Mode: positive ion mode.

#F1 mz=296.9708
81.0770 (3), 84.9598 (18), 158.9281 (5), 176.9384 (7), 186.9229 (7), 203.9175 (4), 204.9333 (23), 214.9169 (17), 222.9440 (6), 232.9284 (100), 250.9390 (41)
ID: Likely inorganic or metal-containing ion. Estimated probability 0.80. It comes off at 3.6 min.

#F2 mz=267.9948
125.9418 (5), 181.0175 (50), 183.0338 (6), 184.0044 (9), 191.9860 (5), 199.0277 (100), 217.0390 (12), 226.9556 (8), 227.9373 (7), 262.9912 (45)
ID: Likely metal adduct ion. Estimated probability 0.72. It comes off at 1.6 min.

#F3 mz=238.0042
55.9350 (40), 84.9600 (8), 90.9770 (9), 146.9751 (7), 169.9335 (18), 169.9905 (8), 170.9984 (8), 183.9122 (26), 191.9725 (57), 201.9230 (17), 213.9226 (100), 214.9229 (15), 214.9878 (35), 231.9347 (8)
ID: Likely inorganic or metal-containing ion. Estimated probability 0.80. It comes off at 0.9 min.

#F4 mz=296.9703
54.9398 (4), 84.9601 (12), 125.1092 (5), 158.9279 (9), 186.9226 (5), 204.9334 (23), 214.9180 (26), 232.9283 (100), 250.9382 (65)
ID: Likely inorganic or metal-containing ion. Estimated probability 0.80. It comes off at 1.5 min.

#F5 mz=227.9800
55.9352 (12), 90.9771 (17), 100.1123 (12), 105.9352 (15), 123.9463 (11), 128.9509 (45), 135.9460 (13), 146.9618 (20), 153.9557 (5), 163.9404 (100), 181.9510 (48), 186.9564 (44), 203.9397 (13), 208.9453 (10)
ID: Likely inorganic or metal-containing ion. Estimated probability 0.80. It comes off at 0.9 min.

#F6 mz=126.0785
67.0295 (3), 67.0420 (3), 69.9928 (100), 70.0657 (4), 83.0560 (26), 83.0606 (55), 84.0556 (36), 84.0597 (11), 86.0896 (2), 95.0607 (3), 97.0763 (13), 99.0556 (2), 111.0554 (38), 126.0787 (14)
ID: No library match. Formula: undetermined. It comes off at 0.3 min.

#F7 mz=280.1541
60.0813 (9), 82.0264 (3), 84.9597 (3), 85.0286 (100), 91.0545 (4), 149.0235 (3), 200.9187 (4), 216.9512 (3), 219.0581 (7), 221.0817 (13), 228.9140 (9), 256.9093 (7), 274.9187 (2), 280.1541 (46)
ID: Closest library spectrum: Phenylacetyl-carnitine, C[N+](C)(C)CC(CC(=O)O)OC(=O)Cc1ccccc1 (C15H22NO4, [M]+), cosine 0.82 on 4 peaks; too weak to name it. Tentative formulas, best first: C15H22NO4+ (49% of fragment height). Neutral losses: C3H9N to 221.0817. It comes off at 1.1 min.

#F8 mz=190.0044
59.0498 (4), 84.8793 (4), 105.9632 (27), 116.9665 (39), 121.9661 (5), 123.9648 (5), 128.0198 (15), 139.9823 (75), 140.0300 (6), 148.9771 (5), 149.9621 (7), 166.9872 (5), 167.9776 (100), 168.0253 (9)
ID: Likely inorganic or metal-containing ion. Estimated probability 0.80. It comes off at 7.7 min.

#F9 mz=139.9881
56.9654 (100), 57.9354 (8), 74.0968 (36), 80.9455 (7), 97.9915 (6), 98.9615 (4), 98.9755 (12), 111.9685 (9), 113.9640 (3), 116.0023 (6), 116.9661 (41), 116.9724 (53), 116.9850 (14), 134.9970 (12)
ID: Likely inorganic or metal-containing ion. Estimated probability 0.80. It comes off at 5.9 min.

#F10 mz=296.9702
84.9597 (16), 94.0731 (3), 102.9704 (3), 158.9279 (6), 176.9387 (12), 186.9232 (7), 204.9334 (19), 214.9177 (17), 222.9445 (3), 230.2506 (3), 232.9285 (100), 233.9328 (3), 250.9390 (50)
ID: Likely inorganic or metal-containing ion. Estimated probability 0.80. It comes off at 7.0 min.

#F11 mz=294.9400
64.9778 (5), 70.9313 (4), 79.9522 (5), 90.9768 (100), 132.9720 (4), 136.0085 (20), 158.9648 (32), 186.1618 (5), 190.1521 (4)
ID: Likely inorganic or metal-containing ion. Estimated probability 0.80. It comes off at 6.5 min.

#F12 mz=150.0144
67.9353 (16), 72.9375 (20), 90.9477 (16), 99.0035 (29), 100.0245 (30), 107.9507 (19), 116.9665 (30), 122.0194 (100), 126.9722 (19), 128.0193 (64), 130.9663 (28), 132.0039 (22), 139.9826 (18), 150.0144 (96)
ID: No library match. Formula: undetermined. Neutral losses: H2O to 132.0039, CO to 122.0194. It comes off at 1.4 min.

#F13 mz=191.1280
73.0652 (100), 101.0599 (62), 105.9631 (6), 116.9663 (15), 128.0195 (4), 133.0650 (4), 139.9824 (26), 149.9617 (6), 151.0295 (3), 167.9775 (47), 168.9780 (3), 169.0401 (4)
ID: Likely formula C9H18O4 ([M+H]+, ion C9H19O4+). Estimated probability 0.87. It comes off at 3.1 min.
Structure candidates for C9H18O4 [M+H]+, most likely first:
1-(1-methoxypropan-2-yloxy)propan-2-yl acetate, COCC(C)OCC(C)OC(C)=O 0.24
none of these 0.76

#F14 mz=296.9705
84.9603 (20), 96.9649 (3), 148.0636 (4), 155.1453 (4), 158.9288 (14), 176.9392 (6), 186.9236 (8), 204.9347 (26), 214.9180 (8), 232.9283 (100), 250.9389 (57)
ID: Likely inorganic or metal-containing ion. Estimated probability 0.80. It comes off at 4.3 min.

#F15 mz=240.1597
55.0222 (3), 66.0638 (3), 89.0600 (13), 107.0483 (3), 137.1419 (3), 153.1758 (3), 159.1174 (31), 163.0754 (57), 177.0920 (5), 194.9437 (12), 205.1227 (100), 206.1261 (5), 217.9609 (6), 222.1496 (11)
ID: [M+NH4]+ of C13H18O3, probably 2-Hydroxyibuprofen, CC(C(=O)O)c1ccc(CC(C)(C)O)cc1. Class: Phenylpropanoic acids. Estimated probability 0.80. It comes off at 4.0 min.
Structure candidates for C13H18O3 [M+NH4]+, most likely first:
2-Hydroxyibuprofen, CC(C(=O)O)c1ccc(CC(C)(C)O)cc1 0.80
none of these 0.20

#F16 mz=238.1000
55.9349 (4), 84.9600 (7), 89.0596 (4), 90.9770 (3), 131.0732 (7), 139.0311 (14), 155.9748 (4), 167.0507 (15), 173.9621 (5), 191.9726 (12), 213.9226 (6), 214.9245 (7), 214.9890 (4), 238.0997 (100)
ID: The ion is C13H17ClNO+. This scan alone may not settle the call. It comes off at 1.7 min.

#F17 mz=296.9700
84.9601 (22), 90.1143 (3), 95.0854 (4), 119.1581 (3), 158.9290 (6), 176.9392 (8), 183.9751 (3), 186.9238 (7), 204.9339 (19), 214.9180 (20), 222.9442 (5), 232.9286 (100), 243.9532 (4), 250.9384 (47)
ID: Likely inorganic or metal-containing ion. Estimated probability 0.80. It comes off at 7.8 min.

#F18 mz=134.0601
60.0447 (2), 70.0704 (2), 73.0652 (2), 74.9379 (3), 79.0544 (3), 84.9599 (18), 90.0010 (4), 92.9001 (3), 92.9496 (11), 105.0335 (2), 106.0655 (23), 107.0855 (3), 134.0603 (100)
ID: Likely formula C8H7NO ([M+H]+, ion C8H8NO+). It comes off at 1.2 min.

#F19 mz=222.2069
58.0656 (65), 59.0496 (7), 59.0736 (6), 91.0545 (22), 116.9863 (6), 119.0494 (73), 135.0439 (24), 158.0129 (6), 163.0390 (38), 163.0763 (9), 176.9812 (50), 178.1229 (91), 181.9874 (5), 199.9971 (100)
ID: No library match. Formula: undetermined. It comes off at 3.0 min.

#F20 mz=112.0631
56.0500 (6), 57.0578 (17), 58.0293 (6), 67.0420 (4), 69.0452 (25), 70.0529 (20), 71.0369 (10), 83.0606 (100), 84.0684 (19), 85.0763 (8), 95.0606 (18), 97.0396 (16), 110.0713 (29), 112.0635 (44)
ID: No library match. Formula: undetermined. Neutral losses: CO to 84.0684, C2H2O to 70.0529. It comes off at 0.1 min.

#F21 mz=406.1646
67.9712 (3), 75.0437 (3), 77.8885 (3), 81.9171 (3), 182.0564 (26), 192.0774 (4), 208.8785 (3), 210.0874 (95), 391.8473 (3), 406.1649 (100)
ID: Tentative composition C19H25ClN5O3+. Estimated probability 0.57. It comes off at 1.8 min.

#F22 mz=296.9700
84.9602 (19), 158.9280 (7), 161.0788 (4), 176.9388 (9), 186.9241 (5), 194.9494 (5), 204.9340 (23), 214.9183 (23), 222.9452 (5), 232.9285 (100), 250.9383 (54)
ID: Likely inorganic or metal-containing ion. Estimated probability 0.80. It comes off at 4.8 min.

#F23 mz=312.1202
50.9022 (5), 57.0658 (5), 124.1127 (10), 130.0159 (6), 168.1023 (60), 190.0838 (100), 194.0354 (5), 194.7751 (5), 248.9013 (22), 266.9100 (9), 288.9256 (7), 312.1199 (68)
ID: [M+Na]+ of C16H19NO4, probably Benzoylecgonine, CN1C2CCC1C(C(=O)O)C(OC(=O)c1ccccc1)C2. This scan alone may not settle the call. Estimated probability 0.81. It comes off at 1.3 min.
Structure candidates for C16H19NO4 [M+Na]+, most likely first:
Benzoylecgonine, CN1C2CCC1C(C(=O)O)C(OC(=O)c1ccccc1)C2 0.81
none of these 0.19

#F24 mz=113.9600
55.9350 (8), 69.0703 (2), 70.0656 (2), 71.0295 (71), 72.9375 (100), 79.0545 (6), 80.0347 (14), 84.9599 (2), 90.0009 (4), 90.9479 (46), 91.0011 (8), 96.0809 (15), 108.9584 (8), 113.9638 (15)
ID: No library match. Formula: undetermined. It comes off at 2.8 min.

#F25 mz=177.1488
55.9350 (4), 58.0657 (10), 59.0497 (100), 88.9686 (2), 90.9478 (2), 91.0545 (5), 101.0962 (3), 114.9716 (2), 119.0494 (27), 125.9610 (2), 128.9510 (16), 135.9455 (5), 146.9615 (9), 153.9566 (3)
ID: Likely formula C9H20O3 ([M+H]+, ion C9H21O3+). Class: Organooxygen compounds. Estimated probability 0.80. It comes off at 3.0 min.
Structure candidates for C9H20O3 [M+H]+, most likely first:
1-(1-propoxypropan-2-yloxy)propan-2-ol, CCCOCC(C)OCC(C)O 0.21
none of these 0.79

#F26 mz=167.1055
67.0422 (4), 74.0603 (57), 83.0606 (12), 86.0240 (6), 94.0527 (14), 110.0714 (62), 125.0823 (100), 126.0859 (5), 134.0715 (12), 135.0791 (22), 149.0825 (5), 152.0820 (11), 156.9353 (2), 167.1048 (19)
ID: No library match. Formula: undetermined. Neutral losses: CH4O to 135.0791. It comes off at 0.7 min.

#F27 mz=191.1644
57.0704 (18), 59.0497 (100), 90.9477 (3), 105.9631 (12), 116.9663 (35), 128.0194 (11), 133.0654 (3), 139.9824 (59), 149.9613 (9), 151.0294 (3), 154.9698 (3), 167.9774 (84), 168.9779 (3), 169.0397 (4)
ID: Likely formula C10H22O3 ([M+H]+, ion C10H23O3+). Some main peaks are unassigned, so the spectrum may be mixed. It comes off at 4.6 min.

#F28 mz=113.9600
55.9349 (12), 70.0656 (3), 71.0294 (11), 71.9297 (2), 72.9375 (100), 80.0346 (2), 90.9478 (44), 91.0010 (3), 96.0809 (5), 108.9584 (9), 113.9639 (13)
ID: Likely inorganic or metal-containing ion. Estimated probability 0.80. It comes off at 0.8 min.

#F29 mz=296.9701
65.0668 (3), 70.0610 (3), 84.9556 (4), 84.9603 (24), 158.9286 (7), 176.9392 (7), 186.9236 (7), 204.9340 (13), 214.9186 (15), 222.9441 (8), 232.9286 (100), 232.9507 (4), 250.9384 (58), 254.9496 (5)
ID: Likely inorganic or metal-containing ion. Estimated probability 0.80. It comes off at 5.5 min.

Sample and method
Mass spectrometer: Q-Exactive plus
Study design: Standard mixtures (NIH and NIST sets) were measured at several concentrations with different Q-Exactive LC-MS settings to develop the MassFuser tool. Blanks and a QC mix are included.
Run details: run type: standard; material: NIST standard mixture; dose: 0.25 relative concentration; method: MS1 resolution 35K, TOP4
Study: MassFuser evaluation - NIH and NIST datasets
